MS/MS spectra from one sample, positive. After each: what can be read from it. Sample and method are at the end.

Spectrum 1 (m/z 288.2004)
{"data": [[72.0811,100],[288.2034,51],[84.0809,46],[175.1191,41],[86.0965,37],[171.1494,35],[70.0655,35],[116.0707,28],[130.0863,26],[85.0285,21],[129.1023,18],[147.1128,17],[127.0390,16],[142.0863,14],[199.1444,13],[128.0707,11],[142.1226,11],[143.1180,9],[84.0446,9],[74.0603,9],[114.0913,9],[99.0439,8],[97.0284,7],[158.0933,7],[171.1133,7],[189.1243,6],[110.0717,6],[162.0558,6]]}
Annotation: Likely formula C12H25N5O3 ([M+H]+, ion C12H26N5O3+). Retention 0.5 min.
Peak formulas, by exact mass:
m/z 70.0655 C4H8N+
m/z 72.0811 C4H10N+
m/z 74.0603 C3H8NO+
m/z 84.0446 C4H6NO+
m/z 84.0809 C5H10N+
m/z 85.0285 C4H5O2+
m/z 86.0965 C5H12N+
m/z 97.0284 C5H5O2+
m/z 99.0439 C5H7O2+
m/z 110.0717 C5H8N3+
m/z 114.0913 C6H12NO+
m/z 116.0707 C5H10NO2+
m/z 127.0390 C6H7O3+
m/z 128.0707 C6H10NO2+
m/z 129.1023 C6H13N2O+
m/z 130.0863 C6H12NO2+
m/z 142.0863 C7H12NO2+
m/z 142.1226 C8H16NO+
m/z 143.1180 C7H15N2O+
m/z 147.1128 C6H15N2O2+
m/z 158.0933 C6H12N3O2+
m/z 171.1133 C8H15N2O2+
m/z 171.1494 C9H19N2O+
m/z 175.1191 C6H15N4O2+
m/z 189.1243 C8H17N2O3+ (loss of C4H9N3)
m/z 199.1444 C10H19N2O2+ (loss of C2H7N3O)
m/z 288.2034 precursor

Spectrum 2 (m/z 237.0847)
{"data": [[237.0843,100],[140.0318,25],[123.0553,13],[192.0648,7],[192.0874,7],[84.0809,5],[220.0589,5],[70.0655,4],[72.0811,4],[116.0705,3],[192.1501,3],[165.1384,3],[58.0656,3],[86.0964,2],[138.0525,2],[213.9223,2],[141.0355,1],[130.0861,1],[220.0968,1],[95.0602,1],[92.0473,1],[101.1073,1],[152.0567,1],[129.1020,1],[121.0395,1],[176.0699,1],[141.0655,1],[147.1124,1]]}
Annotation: Ion formula probably C9H14N2NaO4+. Retention 0.5 min.
Peak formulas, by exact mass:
m/z 58.0656 C3H8N+
m/z 70.0655 C4H8N+
m/z 72.0811 C4H10N+
m/z 84.0809 C5H10N+
m/z 86.0964 C5H12N+
m/z 92.0473 C4H7NNa+
m/z 95.0602 C5H7N2+
m/z 101.1073 C5H13N2+
m/z 116.0705 C5H10NO2+
m/z 123.0553 C6H7N2O+
m/z 129.1020 C6H13N2O+
m/z 130.0861 C6H12NO2+
m/z 138.0525 C5H9NNaO2+ (loss of C4H5NO2)
m/z 140.0318 C4H7NNaO3+ (loss of C5H7NO)
m/z 220.0589 C9H11NNaO4+ (loss of NH3)
m/z 237.0843 precursor

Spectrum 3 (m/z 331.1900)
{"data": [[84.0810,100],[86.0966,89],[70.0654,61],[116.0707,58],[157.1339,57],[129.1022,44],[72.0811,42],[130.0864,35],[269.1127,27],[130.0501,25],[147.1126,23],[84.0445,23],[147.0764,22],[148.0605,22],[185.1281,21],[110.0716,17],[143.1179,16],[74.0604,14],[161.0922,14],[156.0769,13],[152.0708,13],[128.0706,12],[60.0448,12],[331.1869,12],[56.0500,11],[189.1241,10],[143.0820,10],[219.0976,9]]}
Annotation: By mass alone: 147.1126 C6H15N2O2+, 130.0501 C5H8NO3+, 116.0707 C5H10NO2+, 86.0966 C5H12N+, 84.0810 C5H10N+, 84.0445 C4H6NO+, 74.0604 C3H8NO+, 72.0811 C4H10N+, 70.0654 C4H8N+, 60.0448 C2H6NO+, 56.0500 C3H6N+. Often a marker: 86.0966 (leucine or isoleucine immonium), 84.0810 (lysine or pipecolate immonium), 84.0445 (glutamate or glutamine fragment); isomers are possible. Retention 0.5 min.

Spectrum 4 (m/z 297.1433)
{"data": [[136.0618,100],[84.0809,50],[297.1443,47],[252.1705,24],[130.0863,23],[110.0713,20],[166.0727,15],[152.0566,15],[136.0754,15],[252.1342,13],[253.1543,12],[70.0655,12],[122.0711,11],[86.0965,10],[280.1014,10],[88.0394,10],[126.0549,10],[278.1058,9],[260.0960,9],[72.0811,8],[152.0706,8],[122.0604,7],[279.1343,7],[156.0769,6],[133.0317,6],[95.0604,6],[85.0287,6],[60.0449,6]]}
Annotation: Likely formula C14H20N2O5 ([M+H]+, ion C14H21N2O5+). Retention 0.4 min.

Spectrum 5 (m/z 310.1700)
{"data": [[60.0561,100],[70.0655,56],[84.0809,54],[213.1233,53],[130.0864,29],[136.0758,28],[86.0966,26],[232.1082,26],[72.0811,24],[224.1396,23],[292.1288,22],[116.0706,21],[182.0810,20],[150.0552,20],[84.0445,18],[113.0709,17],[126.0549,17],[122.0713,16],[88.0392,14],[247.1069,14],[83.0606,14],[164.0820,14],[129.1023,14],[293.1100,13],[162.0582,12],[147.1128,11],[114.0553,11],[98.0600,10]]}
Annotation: By mass alone: 116.0706 C5H10NO2+, 113.0709 C5H9N2O+, 88.0392 C3H6NO2+, 86.0966 C5H12N+, 84.0809 C5H10N+, 84.0445 C4H6NO+, 83.0606 C4H7N2+, 72.0811 C4H10N+, 70.0655 C4H8N+. Often a marker: 86.0966 (leucine or isoleucine immonium), 84.0809 (lysine or pipecolate immonium), 84.0445 (glutamate or glutamine fragment); isomers are possible. Retention 0.5 min.

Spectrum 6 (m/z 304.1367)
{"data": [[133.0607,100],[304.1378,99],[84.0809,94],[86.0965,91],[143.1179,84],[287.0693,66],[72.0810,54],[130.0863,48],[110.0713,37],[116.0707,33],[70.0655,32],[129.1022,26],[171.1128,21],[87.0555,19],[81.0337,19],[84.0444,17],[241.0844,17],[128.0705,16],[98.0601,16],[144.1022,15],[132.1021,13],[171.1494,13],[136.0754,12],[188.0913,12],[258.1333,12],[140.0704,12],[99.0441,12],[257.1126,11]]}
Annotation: Ion formula probably C13H22NO7+. Retention 0.4 min.
Peak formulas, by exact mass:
m/z 70.0655 C4H8N+
m/z 72.0810 C4H10N+
m/z 81.0337 C5H5O+
m/z 84.0444 C4H6NO+
m/z 84.0809 C5H10N+
m/z 86.0965 C5H12N+
m/z 98.0601 C5H8NO+
m/z 99.0441 C5H7O2+
m/z 116.0707 C5H10NO2+
m/z 128.0705 C6H10NO2+
m/z 130.0863 C6H12NO2+
m/z 132.1021 C6H14NO2+
m/z 136.0754 C8H10NO+
m/z 140.0704 C7H10NO2+
m/z 144.1022 C7H14NO2+
m/z 188.0913 C8H14NO4+
m/z 258.1333 C12H20NO5+ (loss of CH2O2)
m/z 304.1378 precursor

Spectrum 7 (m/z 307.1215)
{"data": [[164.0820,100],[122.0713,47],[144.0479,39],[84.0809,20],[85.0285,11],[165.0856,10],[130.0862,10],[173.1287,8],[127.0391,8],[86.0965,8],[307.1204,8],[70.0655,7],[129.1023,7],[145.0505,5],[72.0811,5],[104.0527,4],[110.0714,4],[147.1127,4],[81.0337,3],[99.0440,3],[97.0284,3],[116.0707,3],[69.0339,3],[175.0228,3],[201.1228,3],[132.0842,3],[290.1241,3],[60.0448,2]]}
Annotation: Likely formula C14H19N4O2S ([M]+, ion C14H19N4O2S+). Retention 0.4 min.
Peak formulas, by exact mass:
m/z 70.0655 C4H8N+
m/z 72.0811 C4H10N+
m/z 84.0809 C5H10N+
m/z 85.0285 C4H5O2+
m/z 86.0965 C5H12N+
m/z 104.0527 C4H10NS+
m/z 122.0713 C6H8N3+
m/z 129.1023 C6H13N2O+
m/z 130.0862 C6H12NO2+
m/z 144.0479 C6H10NOS+
m/z 164.0820 C8H10N3O+
m/z 307.1204 precursor
Structure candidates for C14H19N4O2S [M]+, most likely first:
CC(=O)Nc1nc(C)ncc1C[n+]1csc(CCO)c1C (in silico) (16%)
CC(=O)OCCc1sc[n+](Cc2cnc(C)nc2N)c1C (8%)
CC(=O)Nc1ccc(C[n+]2csc(CCO)c2C)c(N)n1 (5%)
other (71%)

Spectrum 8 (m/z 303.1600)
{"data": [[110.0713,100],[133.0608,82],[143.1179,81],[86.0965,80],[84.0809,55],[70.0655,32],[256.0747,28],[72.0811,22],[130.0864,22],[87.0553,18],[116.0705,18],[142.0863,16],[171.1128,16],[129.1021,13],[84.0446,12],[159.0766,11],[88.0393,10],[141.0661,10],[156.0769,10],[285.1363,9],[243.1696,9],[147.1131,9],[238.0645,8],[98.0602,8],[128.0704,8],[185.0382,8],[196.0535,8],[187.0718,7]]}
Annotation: By mass alone: 116.0705 C5H10NO2+, 88.0393 C3H6NO2+, 87.0553 C3H7N2O+, 86.0965 C5H12N+, 84.0809 C5H10N+, 84.0446 C4H6NO+, 72.0811 C4H10N+, 70.0655 C4H8N+. Often a marker: 86.0965 (leucine or isoleucine immonium), 84.0809 (lysine or pipecolate immonium), 70.0655 (proline immonium); isomers are possible. Retention 0.5 min.

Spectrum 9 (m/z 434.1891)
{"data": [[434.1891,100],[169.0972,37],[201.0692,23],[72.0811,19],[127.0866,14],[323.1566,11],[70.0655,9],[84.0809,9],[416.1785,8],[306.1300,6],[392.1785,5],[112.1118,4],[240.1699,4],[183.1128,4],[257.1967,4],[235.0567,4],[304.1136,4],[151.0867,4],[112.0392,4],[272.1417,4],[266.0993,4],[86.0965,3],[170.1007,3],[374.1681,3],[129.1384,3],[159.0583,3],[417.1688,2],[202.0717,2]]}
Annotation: Likely formula C17H31N5O4S2 ([M+H]+, ion C17H32N5O4S2+). Class: Carboxylic acids and derivatives. Retention 0.4 min.
Peak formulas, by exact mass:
m/z 70.0655 C4H8N+
m/z 72.0811 C4H10N+
m/z 84.0809 C5H10N+
m/z 86.0965 C5H12N+
m/z 112.0392 C5H6NO2+
m/z 112.1118 C7H14N+
m/z 127.0866 C6H11N2O+
m/z 129.1384 C7H17N2+
m/z 151.0867 C8H11N2O+
m/z 159.0583 C6H11N2OS+
m/z 169.0972 C8H13N2O2+
m/z 183.1128 C9H15N2O2+
m/z 240.1699 C12H22N3O2+
m/z 257.1967 C12H25N4O2+
m/z 266.0993 C9H20N3O2S2+
m/z 272.1417 C12H22N3O2S+
m/z 304.1136 C12H22N3O2S2+
m/z 306.1300 C12H24N3O2S2+
m/z 323.1566 C12H27N4O2S2+
m/z 374.1681 C15H28N5O2S2+ (loss of C2H4O2)
m/z 392.1785 C15H30N5O3S2+ (loss of C2H2O)
m/z 416.1785 C17H30N5O3S2+ (loss of H2O)
m/z 434.1891 precursor

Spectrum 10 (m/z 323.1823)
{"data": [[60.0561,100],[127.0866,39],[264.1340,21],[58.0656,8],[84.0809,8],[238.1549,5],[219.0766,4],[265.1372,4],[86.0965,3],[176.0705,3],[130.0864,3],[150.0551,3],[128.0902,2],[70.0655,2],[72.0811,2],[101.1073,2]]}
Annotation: Ion formula probably C14H23N6O3+. Retention 0.4 min.
Peak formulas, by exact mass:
m/z 58.0656 C3H8N+
m/z 84.0809 C5H10N+
m/z 127.0866 C6H11N2O+
m/z 238.1549 C12H20N3O2+ (loss of C2H3N3O)
m/z 264.1340 C13H18N3O3+ (loss of CH5N3)

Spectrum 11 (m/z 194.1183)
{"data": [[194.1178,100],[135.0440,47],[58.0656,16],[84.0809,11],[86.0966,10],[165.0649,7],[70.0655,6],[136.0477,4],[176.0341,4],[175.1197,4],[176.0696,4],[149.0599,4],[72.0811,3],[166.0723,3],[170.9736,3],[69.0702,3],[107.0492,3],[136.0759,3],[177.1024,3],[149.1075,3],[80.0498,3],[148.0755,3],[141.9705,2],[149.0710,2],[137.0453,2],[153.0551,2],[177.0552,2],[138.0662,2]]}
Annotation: Likely formula C11H15NO2 ([M+H]+, ion C11H16NO2+). Retention 0.5 min.
Peak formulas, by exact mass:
m/z 58.0656 C3H8N+
m/z 69.0702 C5H9+
m/z 70.0655 C4H8N+
m/z 72.0811 C4H10N+
m/z 80.0498 C5H6N+
m/z 84.0809 C5H10N+
m/z 86.0966 C5H12N+
m/z 107.0492 C7H7O+ (loss of C4H9NO)
m/z 135.0440 C8H7O2+ (loss of C3H9N)
m/z 136.0759 C8H10NO+ (loss of C3H6O)
m/z 148.0755 C9H10NO+ (loss of C2H6O)
m/z 149.0599 C9H9O2+ (loss of C2H7N)
m/z 194.1178 precursor

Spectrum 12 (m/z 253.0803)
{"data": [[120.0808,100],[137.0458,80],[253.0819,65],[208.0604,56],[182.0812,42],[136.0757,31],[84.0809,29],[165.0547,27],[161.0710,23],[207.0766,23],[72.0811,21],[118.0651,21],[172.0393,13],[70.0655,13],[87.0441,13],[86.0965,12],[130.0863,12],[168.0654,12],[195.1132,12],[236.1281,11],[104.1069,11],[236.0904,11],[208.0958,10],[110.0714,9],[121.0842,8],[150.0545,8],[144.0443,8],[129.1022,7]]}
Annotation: Ion formula probably C11H13N2O5+. Retention 0.5 min.
Peak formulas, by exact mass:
m/z 70.0655 C4H8N+
m/z 84.0809 C5H10N+
m/z 87.0441 C4H7O2+
m/z 118.0651 C8H8N+
m/z 120.0808 C8H10N+
m/z 136.0757 C8H10NO+
m/z 144.0443 C9H6NO+
m/z 150.0545 C8H8NO2+
m/z 161.0710 C9H9N2O+ (loss of C2H4O4)
m/z 165.0547 C9H9O3+ (loss of C2H4N2O2)
m/z 168.0654 C8H10NO3+ (loss of C3H3NO2)
m/z 172.0393 C10H6NO2+ (loss of CH7NO3)
m/z 182.0812 C9H12NO3+ (loss of C2HNO2)
m/z 207.0766 C10H11N2O3+ (loss of CH2O2)
m/z 208.0604 C10H10NO4+ (loss of CH3NO)
m/z 253.0819 precursor
Structure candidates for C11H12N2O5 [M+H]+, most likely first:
NC(=O)C(=O)NC(Cc1ccc(O)cc1)C(=O)O (in silico) (12%)
other (88%)

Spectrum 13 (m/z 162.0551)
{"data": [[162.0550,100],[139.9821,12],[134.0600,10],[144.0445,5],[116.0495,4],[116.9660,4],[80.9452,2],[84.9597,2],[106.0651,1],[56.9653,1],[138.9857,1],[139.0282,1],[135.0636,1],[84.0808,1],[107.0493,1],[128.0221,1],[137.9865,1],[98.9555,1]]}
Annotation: Likely formula C9H7NO2 ([M+H]+, ion C9H8NO2+). Retention 0.5 min.
Peak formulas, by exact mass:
m/z 106.0651 C7H8N+ (loss of C2O2)
m/z 107.0493 C7H7O+ (loss of C2HNO)
m/z 116.0495 C8H6N+ (loss of CH2O2)
m/z 134.0600 C8H8NO+ (loss of CO)
m/z 144.0445 C9H6NO+ (loss of H2O)
m/z 162.0550 precursor
Structure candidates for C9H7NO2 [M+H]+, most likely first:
2,4-Quinolinediol, Oc1cc(O)c2ccccc2n1 (13%)
2,3-dihydroisoquinoline-1,4-dione, O=C1CNC(=O)c2ccccc21 (4%)
quinoline-2,6-diol, Oc1ccc2nc(O)ccc2c1 (3%)
1,2-dihydroisoquinoline-3,4-dione, O=C1NCc2ccccc2C1=O (3%)
other (77%)

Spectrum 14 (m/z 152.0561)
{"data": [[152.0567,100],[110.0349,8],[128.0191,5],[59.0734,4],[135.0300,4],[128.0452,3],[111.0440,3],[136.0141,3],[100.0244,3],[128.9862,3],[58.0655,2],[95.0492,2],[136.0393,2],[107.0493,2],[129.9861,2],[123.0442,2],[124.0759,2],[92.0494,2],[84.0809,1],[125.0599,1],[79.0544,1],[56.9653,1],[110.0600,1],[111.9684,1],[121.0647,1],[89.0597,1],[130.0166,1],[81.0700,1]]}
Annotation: Ion formula probably C4H10NO5+. May be an in-source fragment. Retention 0.4 min.

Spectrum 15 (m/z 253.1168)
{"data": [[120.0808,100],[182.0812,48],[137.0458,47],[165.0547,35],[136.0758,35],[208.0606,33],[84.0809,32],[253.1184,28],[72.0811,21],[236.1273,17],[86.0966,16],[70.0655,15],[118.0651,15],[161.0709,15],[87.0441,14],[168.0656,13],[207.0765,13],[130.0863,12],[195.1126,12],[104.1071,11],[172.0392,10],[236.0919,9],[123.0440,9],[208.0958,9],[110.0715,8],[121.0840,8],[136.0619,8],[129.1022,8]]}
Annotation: [M+H]+ of C12H16N2O4; a weak lead is H-Phe-Ser-OH, NC(Cc1ccccc1)C(=O)NC(CO)C(=O)O or something close to it. Class: Carboxylic acids and derivatives. Retention 0.5 min.
Peak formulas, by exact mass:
m/z 70.0655 C4H8N+
m/z 72.0811 C4H10N+
m/z 84.0809 C5H10N+
m/z 86.0966 C5H12N+
m/z 87.0441 C4H7O2+
m/z 118.0651 C8H8N+
m/z 120.0808 C8H10N+
m/z 123.0440 C7H7O2+
m/z 129.1022 C6H13N2O+
m/z 130.0863 C6H12NO2+
m/z 136.0758 C8H10NO+
m/z 161.0709 C9H9N2O+ (loss of C3H8O3)
m/z 165.0547 C9H9O3+ (loss of C3H8N2O)
m/z 168.0656 C8H10NO3+ (loss of C4H7NO)
m/z 172.0392 C10H6NO2+ (loss of C2H11NO2)
m/z 182.0812 C9H12NO3+ (loss of C3H5NO)
m/z 195.1126 C10H15N2O2+ (loss of C2H2O2)
m/z 207.0765 C10H11N2O3+ (loss of C2H6O)
m/z 208.0606 C10H10NO4+ (loss of C2H7N)
m/z 208.0958 C11H14NO3+ (loss of CH3NO)
m/z 236.0919 C12H14NO4+ (loss of NH3)
m/z 253.1184 precursor
Structure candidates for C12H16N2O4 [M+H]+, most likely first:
H-Phe-Ser-OH, NC(Cc1ccccc1)C(=O)NC(CO)C(=O)O (40%)
CC(N)C(=O)NC(Cc1ccc(O)cc1)C(=O)O (7%)
other (53%)

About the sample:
Organism: Mus musculus
MS platform: Q Exactive
Preparation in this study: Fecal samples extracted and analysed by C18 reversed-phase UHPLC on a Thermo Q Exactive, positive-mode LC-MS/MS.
Latitude and longitude as deposited: 42.06 N, 87.67 W
Time: before sleep disruption
Strain: C57BL/6N
Material: feces
Method: C18 RP UHPLC, Q Exactive, positive mode
Medium: regular chow diet
Treatment: sleep disruption
Title: ONR MouseStudy
Tags: Sleep Disruption
MassIVE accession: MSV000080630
